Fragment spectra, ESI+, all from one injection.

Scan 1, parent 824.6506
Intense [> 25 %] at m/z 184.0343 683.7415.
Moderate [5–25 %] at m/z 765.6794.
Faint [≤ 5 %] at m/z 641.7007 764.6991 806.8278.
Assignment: Best ion formula, uncertain: C48H91NO7P+. A better scan would help confirm this. Some main peaks are unassigned, so the spectrum may be mixed. It comes off at 62.8 min.

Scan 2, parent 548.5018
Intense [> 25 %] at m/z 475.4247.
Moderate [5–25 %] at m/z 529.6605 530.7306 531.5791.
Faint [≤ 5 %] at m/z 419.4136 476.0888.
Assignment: Best ion formula, uncertain: C35H66NO3+. A better scan would help confirm this. Some main peaks are unassigned, so the spectrum may be mixed. It comes off at 62.8 min.

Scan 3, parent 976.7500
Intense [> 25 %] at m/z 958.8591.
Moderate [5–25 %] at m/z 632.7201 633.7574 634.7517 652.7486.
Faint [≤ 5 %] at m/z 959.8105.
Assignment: Best ion formula, uncertain: C54H104NO13+. What was isolated is the M+2 isotope of that ion. It comes off at 62.9 min.

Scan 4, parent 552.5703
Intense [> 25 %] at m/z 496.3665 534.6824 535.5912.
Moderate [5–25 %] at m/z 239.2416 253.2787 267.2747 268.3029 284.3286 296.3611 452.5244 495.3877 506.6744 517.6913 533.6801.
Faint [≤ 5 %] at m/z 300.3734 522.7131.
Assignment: Best ion formula, uncertain: C36H74NO2+. A better scan would help confirm this. It comes off at 62.9 min.

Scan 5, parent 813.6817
Intense [> 25 %] at m/z 184.0403 [C11H6NO2+] 796.8013.
Moderate [5–25 %] at m/z 184.9720.
Assignment: Probably SM 42:2;O2, C47H93N2O6P, as [M+H]+. This ion alone may not settle the call. Confidence 0.88. It comes off at 63.0 min.

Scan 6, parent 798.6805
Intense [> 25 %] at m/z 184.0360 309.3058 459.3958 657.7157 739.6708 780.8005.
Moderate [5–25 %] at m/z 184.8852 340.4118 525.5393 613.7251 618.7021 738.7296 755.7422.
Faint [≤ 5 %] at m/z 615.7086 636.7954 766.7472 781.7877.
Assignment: Best ion formula, uncertain: C47H92NO8+. This ion alone may not settle the call. Confidence 0.58. It comes off at 63.0 min.

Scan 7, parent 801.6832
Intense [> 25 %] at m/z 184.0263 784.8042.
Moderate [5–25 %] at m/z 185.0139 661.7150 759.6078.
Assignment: Best ion formula, uncertain: C46H94N2O6P+. It comes off at 63.1 min.

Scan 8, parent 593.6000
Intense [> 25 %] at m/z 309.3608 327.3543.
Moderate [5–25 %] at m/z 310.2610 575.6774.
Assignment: Ion formula C38H77N2O2+; adduct and structure open. A better scan would help confirm this. Some main peaks are unassigned, so the spectrum may be mixed. It comes off at 63.2 min.

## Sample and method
Organism or sample type: Homo sapiens
Mass spectrometer: LTQ Orbitrap Velos
Material: primary lung fibroblasts
Treatment: icMERS-CoV infection
Method: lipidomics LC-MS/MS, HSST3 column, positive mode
Time: 24 h
Project: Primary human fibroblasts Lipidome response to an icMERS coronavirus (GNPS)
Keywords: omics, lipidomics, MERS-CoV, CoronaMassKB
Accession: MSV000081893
